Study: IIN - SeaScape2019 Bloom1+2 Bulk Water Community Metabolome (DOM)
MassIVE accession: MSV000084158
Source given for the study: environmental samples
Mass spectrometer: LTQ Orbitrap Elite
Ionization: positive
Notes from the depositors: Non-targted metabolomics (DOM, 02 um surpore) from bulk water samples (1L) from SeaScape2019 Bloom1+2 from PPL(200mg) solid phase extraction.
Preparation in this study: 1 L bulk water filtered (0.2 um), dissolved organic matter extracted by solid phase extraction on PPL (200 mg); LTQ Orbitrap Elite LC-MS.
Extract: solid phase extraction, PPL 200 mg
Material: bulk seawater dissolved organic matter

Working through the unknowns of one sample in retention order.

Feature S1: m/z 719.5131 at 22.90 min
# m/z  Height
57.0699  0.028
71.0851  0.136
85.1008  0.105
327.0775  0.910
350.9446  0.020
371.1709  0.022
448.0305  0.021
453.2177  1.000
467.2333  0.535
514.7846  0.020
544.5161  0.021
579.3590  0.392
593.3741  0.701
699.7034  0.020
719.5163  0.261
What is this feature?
Likely formula C46H71O4P ([M+H]+, ion C46H72O4P+). (p = 0.73).
Peak assignments: 719.5163 precursor; 593.3741 C37H54O4P+; 579.3590 C36H52O4P+; 467.2333 C28H36O4P+; 453.2177 C27H34O4P+; 327.0775 C18H16O4P+; 85.1008 C6H13+; 71.0851 C5H11+

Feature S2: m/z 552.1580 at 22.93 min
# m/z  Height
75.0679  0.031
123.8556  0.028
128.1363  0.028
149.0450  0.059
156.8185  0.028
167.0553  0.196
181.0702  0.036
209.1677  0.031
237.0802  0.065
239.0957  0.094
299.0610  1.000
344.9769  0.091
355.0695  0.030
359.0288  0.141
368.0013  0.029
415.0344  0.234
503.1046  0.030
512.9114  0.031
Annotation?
Reads as siloxane background ion. (p = 0.95)

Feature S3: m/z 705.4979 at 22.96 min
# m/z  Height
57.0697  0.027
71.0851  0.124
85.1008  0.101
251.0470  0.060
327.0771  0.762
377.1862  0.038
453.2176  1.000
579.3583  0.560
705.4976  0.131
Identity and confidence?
Tentative composition C45H70O4P+. Likely class: Organic phosphoric acids and derivatives. (p = 0.67).
Peak assignments: 705.4976 precursor; 579.3583 C36H52O4P+; 453.2176 C27H34O4P+; 327.0771 C18H16O4P+; 251.0470 C12H12O4P+; 85.1008 C6H13+; 71.0851 C5H11+
Chance of each structure for C45H69O4P [M+H]+: tris(2-nonylphenyl) phosphate, CCCCCCCCCc1ccccc1OP(=O)(Oc1ccccc1CCCCCCCCC)Oc1ccccc1CCCCCCCCC, p=9%; tris[2-(7-methyloctyl)phenyl] phosphate, CC(C)CCCCCCc1ccccc1OP(=O)(Oc1ccccc1CCCCCCC(C)C)Oc1ccccc1CCCCCCC(C)C, p=7%; tris(4-nonylphenyl) phosphate, CCCCCCCCCc1ccc(OP(=O)(Oc2ccc(CCCCCCCCC)cc2)Oc2ccc(CCCCCCCCC)cc2)cc1, p=7%; CCCCCCC(C)(C)c1ccc(OP(=O)(Oc2ccc(C(C)(C)CCCCCC)cc2)Oc2ccc(C(C)(C)CCCCCC)cc2)cc1 (in silico), p=4%; not listed, p=73%

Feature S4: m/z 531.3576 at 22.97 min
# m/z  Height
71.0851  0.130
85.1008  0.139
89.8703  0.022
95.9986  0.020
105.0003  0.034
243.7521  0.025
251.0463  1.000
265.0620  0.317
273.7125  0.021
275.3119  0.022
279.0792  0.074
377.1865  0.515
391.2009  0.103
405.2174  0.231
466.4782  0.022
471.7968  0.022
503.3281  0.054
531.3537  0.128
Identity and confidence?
Tentative composition C32H52O4P+. (p = 0.88).
Peak assignments: 531.3537 precursor; 503.3281 C30H48O4P+ (C2H4 lost); 405.2174 C23H34O4P+; 391.2009 C22H32O4P+; 377.1865 C21H30O4P+; 265.0620 C13H14O4P+; 251.0463 C12H12O4P+; 85.1008 C6H13+; 71.0851 C5H11+
Chance of each structure for C32H51O4P [M+H]+: bis(8-methylnonyl) (4-phenylphenyl) phosphate, CC(C)CCCCCCCOP(=O)(OCCCCCCCC(C)C)Oc1ccc(-c2ccccc2)cc1, p=35%; bis(8-methylnonyl) (2-phenylphenyl) phosphate, CC(C)CCCCCCCOP(=O)(OCCCCCCCC(C)C)Oc1ccccc1-c1ccccc1, p=12%; 2-octyldodecyl diphenyl phosphate, CCCCCCCCCCC(CCCCCCCC)COP(=O)(Oc1ccccc1)Oc1ccccc1, p=6%; bis(2-decylphenyl) hydrogen phosphate, CCCCCCCCCCc1ccccc1OP(=O)(O)Oc1ccccc1CCCCCCCCCC, p=4%; not listed, p=43%

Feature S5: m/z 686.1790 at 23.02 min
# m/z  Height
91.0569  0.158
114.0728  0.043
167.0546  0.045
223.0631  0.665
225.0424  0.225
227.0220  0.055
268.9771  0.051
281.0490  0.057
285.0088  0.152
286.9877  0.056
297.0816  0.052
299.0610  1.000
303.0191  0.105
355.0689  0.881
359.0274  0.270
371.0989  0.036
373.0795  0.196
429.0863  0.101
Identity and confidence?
Reads as siloxane background ion. (p = 0.95)

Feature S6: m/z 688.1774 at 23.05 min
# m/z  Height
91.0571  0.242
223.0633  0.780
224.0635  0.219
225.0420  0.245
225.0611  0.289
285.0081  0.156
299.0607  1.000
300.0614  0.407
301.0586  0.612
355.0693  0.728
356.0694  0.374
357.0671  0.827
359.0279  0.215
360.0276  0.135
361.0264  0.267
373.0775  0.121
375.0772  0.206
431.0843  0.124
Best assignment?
Reads as siloxane background ion. (p = 0.95)

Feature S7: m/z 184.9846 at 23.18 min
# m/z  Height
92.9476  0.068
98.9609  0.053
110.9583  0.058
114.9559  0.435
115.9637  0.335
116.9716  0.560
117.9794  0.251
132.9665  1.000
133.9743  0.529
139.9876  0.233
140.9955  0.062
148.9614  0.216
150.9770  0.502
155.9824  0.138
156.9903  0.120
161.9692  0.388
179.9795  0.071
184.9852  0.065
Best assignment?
Reads as inorganic or metal-containing ion. (p = 0.80)

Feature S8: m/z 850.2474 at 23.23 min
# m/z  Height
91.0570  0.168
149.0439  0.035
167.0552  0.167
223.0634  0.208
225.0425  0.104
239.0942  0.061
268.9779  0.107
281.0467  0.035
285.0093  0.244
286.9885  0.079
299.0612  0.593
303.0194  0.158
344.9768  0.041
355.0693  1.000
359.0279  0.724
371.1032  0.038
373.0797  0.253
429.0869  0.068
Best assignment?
Reads as siloxane background ion. (p = 0.95)
